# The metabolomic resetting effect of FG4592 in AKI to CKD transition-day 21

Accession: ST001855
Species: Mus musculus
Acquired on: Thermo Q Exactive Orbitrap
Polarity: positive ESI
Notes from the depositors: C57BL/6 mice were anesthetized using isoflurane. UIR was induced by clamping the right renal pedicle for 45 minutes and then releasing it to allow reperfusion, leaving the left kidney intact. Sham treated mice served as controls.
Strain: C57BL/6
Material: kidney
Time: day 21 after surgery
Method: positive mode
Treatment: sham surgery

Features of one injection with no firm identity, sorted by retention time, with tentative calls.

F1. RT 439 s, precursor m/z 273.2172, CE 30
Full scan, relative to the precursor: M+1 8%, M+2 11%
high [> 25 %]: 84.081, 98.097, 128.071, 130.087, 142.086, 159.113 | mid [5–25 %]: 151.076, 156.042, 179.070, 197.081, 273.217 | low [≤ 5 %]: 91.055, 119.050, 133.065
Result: Best ion formula, uncertain: C14H29N2O3+. The call may need more than this one scan. (p = 0.82).
Peaks:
m/z 84.081 C5H10N+
m/z 91.055 C7H7+
m/z 98.097 C6H12N+
m/z 119.050 C8H7O+
m/z 128.071 C6H10NO2+
m/z 130.087 C6H12NO2+
m/z 133.065 C9H9O+
m/z 142.086 C7H12NO2+
m/z 159.113 C7H15N2O2+
m/z 273.217 precursor

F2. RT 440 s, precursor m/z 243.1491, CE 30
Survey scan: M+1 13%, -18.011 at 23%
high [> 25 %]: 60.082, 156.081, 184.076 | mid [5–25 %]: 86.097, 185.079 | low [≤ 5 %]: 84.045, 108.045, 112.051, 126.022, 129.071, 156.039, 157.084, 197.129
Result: Precursor loses C3H9N to 184.076. Fragments with one fitting formula: 156.081 C11H10N+, 86.097 C5H12N+.

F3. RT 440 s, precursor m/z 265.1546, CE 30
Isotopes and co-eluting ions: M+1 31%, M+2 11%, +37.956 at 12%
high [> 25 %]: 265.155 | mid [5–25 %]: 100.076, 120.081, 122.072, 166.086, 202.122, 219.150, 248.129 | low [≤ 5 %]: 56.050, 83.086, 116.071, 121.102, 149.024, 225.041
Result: Tentatively 2-(5-aminopentanoylamino)-3-phenylpropanoic acid, NCCCCC(=O)NC(Cc1ccccc1)C(=O)O (C14H20N2O3, [M+H]+). Class: Carboxylic acids and derivatives. (p = 0.54).
Structure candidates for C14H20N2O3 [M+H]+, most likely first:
54% 2-(5-aminopentanoylamino)-3-phenylpropanoic acid, NCCCCC(=O)NC(Cc1ccccc1)C(=O)O
46% none of these
Peaks:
m/z 56.050 C3H6N+
m/z 83.086 C6H11+
m/z 100.076 C5H10NO+
m/z 116.071 C5H10NO2+
m/z 120.081 C8H10N+
m/z 121.102 C9H13+
m/z 149.024 C8H5O3+
m/z 166.086 C9H12NO2+ (C5H9NO lost)
m/z 202.122 C13H16NO+ (CH5NO2 lost)
m/z 219.150 C13H19N2O+ (CH2O2 lost)
m/z 248.129 C14H18NO3+ (NH3 lost)
m/z 265.155 precursor
